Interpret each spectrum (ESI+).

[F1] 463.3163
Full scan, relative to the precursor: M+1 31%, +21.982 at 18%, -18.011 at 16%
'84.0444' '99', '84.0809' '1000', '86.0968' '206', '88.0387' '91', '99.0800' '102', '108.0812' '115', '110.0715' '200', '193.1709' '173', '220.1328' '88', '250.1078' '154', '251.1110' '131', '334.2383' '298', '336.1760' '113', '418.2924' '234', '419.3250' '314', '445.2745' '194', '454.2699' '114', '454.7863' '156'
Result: Ion formula probably C26H43N2O5+. A better scan would help confirm this. Estimated probability 0.82. tR 9.0 min. Collision energy 32.
Annotated peaks: 84.0444: C4H6NO+; 84.0809: C5H10N+; 86.0968: C5H12N+; 88.0387: C3H6NO2+; 99.0800: C6H11O+; 108.0812: C7H10N+; 193.1709: C12H21N2+; 220.1328: C13H18NO2+; 250.1078: C13H16NO4+; 334.2383: C20H32NO3+

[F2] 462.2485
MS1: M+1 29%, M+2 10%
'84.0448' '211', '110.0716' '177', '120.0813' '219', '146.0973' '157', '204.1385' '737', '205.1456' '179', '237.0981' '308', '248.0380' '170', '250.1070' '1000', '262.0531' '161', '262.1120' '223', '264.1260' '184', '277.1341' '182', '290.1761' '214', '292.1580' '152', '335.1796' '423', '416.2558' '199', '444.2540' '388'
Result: Low-mass fragments fit 120.0813 C8H10N+, 110.0716 C5H8N3+, 84.0448 C4H6NO+. tR 9.0 min. Collision energy 32.

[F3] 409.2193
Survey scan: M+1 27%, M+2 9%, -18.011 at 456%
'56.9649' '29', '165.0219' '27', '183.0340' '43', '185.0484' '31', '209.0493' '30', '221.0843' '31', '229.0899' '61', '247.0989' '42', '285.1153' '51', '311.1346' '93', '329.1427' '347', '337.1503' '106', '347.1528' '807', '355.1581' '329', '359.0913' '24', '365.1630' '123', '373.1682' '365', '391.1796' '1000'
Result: Ion formula probably C20H34NaO7+. Another ion of the same compound would help confirm this. Some main peaks are unassigned, so the spectrum may be mixed. tR 9.0 min. Collision energy 32.

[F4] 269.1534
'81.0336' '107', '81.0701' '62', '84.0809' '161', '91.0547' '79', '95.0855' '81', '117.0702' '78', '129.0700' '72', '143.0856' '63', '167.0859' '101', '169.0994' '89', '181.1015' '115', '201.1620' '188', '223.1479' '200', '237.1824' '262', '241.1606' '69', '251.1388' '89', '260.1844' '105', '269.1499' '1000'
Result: Neutral losses: CH2O2 to 223.1479. Low-mass fragments fit 143.0856 C11H11+, 129.0700 C10H9+, 117.0702 C9H9+, 95.0855 C7H11+, 91.0547 C7H7+, 84.0809 C5H10N+, 81.0701 C6H9+, 81.0336 C5H5O+. The spectrum may be mixed. tR 9.0 min. Collision energy 32.

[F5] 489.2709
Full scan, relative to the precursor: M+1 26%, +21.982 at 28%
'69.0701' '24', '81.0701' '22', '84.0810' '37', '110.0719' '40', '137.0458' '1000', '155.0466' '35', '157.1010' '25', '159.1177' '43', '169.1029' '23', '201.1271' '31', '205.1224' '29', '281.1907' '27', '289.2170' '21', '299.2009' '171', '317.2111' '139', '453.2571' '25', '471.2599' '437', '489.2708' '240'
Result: Ion formula probably C25H37N4O6+. Estimated probability 0.69. tR 9.0 min. Collision energy 32.
Annotated peaks: 137.0458: C5H5N4O+; 159.1177: C12H15+; 299.2009: C20H27O2+; 317.2111: C20H29O3+; 471.2599: C25H35N4O5+ (loss of H2O); 489.2708: C25H37N4O6+ precursor

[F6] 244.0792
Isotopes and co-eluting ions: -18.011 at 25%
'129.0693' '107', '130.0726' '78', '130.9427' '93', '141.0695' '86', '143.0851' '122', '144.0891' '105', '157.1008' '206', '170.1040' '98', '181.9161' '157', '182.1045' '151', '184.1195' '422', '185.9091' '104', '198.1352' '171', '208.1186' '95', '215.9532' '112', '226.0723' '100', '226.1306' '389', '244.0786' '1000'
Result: Low-mass fragments fit 157.1008 C12H13+, 143.0851 C11H11+, 141.0695 C11H9+. tR 9.0 min. Collision energy 32.

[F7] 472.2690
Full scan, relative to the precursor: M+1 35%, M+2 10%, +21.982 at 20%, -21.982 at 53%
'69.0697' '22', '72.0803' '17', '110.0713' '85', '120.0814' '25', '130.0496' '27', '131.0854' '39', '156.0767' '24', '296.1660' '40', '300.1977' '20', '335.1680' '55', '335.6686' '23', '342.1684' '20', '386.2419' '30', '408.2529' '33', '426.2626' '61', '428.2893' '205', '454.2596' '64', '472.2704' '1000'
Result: Ion formula probably C27H38NO6+. tR 9.0 min. Collision energy 32.

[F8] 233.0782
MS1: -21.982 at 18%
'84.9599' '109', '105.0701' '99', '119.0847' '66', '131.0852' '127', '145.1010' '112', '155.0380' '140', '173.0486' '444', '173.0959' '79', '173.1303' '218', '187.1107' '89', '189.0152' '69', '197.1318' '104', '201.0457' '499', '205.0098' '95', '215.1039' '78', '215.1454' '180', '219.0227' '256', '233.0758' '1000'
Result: Low-mass fragments fit 131.0852 C10H11+, 105.0701 C8H9+. tR 9.1 min. Collision energy 32.

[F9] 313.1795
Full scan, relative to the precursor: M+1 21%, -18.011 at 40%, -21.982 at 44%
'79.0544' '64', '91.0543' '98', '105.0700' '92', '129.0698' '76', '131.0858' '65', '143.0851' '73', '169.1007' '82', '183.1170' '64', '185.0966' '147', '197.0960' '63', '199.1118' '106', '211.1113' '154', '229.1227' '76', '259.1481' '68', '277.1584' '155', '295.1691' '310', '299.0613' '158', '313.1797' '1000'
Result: Neutral losses: H2O to 295.1691, 2 H2O to 277.1584, 3 H2O to 259.1481. Low-mass fragments fit 143.0851 C11H11+, 131.0858 C10H11+, 129.0698 C10H9+, 105.0700 C8H9+, 91.0543 C7H7+, 79.0544 C6H7+. tR 9.1 min. Collision energy 32.

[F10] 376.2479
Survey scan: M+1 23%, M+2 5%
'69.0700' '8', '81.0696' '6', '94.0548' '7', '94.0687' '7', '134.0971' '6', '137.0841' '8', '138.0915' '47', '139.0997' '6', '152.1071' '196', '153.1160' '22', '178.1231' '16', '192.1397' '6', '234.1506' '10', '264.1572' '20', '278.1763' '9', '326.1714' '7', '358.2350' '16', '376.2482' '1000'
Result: Likely formula C22H33NO4 ([M+H]+, ion C22H34NO4+). Estimated probability 0.77. tR 9.1 min. Collision energy 32.
Annotated peaks: 69.0700: C5H9+; 138.0915: C8H12NO+; 152.1071: C9H14NO+; 178.1231: C11H16NO+; 278.1763: C16H24NO3+ (loss of C6H10O); 376.2482: C22H34NO4+ precursor

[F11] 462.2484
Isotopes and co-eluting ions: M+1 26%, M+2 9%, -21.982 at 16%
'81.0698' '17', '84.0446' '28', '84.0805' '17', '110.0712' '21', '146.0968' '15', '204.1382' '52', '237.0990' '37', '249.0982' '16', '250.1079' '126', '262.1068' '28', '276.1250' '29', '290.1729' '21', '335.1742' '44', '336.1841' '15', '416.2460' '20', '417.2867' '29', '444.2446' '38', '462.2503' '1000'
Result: Ion formula probably C25H36NO7+. This spectrum alone may not be enough to confirm it. Estimated probability 0.56. tR 9.1 min. Collision energy 32.
Annotated peaks: 81.0698: C6H9+; 204.1382: C13H18NO+; 237.0990: C12H15NO4+•; 250.1079: C13H16NO4+; 262.1068: C14H16NO4+; 335.1742: C18H25NO5+•; 462.2503: C25H36NO7+ precursor

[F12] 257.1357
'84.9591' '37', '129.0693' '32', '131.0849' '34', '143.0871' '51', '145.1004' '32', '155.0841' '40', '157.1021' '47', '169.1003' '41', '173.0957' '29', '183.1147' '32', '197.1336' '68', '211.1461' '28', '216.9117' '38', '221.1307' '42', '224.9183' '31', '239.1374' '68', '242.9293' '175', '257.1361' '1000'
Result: Reads as inorganic or metal-containing ion. A better scan would help confirm this. Estimated probability 0.78. The spectrum may be mixed. tR 9.1 min. Collision energy 32.

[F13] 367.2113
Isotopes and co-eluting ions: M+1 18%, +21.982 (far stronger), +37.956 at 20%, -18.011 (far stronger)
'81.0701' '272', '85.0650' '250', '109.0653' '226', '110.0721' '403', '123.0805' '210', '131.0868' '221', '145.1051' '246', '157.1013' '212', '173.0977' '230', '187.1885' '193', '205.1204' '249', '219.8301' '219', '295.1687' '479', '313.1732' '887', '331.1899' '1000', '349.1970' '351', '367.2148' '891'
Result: Neutral losses: 2 H2O to 331.1899. Low-mass fragments fit 157.1013 C12H13+, 123.0805 C8H11O+, 109.0653 C7H9O+, 85.0650 C5H9O+, 81.0701 C6H9+. tR 9.1 min. Collision energy 32.

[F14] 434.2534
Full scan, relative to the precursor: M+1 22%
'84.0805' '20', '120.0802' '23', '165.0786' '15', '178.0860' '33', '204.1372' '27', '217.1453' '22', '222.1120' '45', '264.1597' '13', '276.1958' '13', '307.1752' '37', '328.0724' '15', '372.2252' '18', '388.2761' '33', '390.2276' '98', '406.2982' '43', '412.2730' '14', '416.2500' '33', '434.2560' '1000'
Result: Ion formula probably C24H36NO6+. A better scan would help confirm this. Estimated probability 0.75. tR 9.1 min. Collision energy 32.
Annotated peaks: 84.0805: C5H10N+; 120.0802: C8H10N+; 165.0786: C9H11NO2+•; 178.0860: C10H12NO2+; 217.1453: C14H19NO+•; 222.1120: C12H16NO3+; 264.1597: C15H22NO3+; 276.1958: C17H26NO2+; 390.2276: C22H32NO5+ (loss of C2H4O); 434.2560: C24H36NO6+ precursor

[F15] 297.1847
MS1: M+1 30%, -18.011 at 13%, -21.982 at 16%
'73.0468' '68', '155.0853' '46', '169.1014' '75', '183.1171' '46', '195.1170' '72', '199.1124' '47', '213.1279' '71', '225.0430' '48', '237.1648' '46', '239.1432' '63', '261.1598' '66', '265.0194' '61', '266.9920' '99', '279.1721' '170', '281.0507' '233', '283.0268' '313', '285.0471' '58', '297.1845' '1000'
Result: Ion formula probably C20H25O2+. tR 9.1 min. Collision energy 32.

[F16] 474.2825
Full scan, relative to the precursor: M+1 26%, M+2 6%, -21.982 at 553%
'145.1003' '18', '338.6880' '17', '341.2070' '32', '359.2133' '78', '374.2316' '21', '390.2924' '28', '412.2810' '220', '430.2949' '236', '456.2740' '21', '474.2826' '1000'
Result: Ion formula probably C25H41NNaO6+. tR 9.1 min. Collision energy 32.

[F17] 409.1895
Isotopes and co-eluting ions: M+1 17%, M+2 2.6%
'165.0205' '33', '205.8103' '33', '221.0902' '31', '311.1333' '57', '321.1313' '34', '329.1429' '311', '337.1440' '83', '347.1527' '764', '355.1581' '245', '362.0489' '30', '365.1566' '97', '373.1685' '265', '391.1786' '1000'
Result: Reads as metal adduct ion. Estimated probability 0.63. tR 9.1 min. Collision energy 32.

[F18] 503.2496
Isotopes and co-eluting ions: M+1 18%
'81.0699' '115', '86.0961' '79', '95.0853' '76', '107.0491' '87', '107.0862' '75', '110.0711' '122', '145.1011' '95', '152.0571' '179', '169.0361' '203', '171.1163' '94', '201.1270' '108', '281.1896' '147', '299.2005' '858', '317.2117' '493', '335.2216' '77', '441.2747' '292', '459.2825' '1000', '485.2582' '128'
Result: Low-mass fragments fit 171.1163 C13H15+, 145.1011 C11H13+, 110.0711 C5H8N3+, 107.0862 C8H11+, 107.0491 C7H7O+, 95.0853 C7H11+, 86.0961 C5H12N+, 81.0699 C6H9+. tR 9.1 min. Collision energy 32.

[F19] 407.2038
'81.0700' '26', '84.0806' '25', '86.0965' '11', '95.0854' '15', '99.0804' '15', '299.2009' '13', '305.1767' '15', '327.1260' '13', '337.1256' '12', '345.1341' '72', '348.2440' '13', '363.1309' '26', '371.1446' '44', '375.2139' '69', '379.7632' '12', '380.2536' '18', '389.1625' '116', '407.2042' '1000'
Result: Low-mass fragments fit 99.0804 C6H11O+, 95.0854 C7H11+, 86.0965 C5H12N+, 84.0806 C5H10N+, 81.0700 C6H9+. The spectrum may be mixed. tR 9.1 min. Collision energy 32.

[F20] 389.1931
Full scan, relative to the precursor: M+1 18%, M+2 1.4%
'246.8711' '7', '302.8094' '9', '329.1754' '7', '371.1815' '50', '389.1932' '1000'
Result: Composition C20H30NaO6+; not identified further. tR 9.1 min. Collision energy 32.

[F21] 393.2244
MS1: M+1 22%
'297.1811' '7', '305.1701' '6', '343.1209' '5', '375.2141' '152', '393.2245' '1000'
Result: Ion formula probably C20H34NaO6+. Estimated probability 0.54. tR 9.1 min. Collision energy 32.
Structure candidates for C20H34O6 [M+Na]+, most likely first: 6-keto-PGF1a, CCCCCC(O)C=CC1C(O)CC(O)C1CC(=O)CCCCC(=O)O (36%); not listed (64%)
Annotated peaks: 375.2141: C20H32NaO5+ (loss of H2O); 393.2245: C20H34NaO6+ precursor

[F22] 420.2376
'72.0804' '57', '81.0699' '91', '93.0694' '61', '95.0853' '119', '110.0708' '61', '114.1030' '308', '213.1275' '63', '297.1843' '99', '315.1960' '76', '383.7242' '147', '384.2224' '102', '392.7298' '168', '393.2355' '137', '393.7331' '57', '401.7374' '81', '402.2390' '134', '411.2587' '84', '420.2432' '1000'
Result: Low-mass fragments fit 114.1030 C5H12N3+, 110.0708 C5H8N3+, 95.0853 C7H11+, 93.0694 C7H9+, 81.0699 C6H9+, 72.0804 C4H10N+. The spectrum may be mixed. tR 9.1 min. Collision energy 32.

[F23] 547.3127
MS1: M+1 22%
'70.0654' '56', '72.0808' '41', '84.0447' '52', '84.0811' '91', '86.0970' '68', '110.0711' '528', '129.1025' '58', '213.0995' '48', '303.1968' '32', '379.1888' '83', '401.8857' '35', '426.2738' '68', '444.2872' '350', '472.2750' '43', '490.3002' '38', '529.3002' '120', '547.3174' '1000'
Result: Low-mass fragments fit 129.1025 C6H13N2O+, 110.0711 C5H8N3+, 86.0970 C5H12N+, 84.0811 C5H10N+, 84.0447 C4H6NO+, 72.0808 C4H10N+, 70.0654 C4H8N+. tR 9.1 min. Collision energy 32.

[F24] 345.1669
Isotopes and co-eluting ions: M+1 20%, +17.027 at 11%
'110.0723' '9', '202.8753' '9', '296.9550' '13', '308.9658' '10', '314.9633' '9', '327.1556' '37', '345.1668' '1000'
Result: Ion formula probably C18H26NaO5+. tR 9.1 min. Collision energy 32.

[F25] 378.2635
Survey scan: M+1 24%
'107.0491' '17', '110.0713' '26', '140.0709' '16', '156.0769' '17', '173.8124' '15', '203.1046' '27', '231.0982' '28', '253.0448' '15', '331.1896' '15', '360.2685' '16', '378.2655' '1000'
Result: Composition C22H36NO4+; not identified further. A better scan would help confirm this. tR 9.1 min. Collision energy 32.

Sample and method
Sample origin: Homo sapiens
Instrument: Thermo Q Exactive HF-X Orbitrap
Preparation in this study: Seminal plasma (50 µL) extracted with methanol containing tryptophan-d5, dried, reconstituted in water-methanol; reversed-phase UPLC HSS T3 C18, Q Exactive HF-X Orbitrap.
This injection: birth outcome: Not-live birth; material: seminal plasma; clinical group: low semen quality; chromatography: Reversed phase; Acquity UPLC HSS T3 C18 (100 x 2.1mm, 1.8um); seminal quality: LSQ
Title: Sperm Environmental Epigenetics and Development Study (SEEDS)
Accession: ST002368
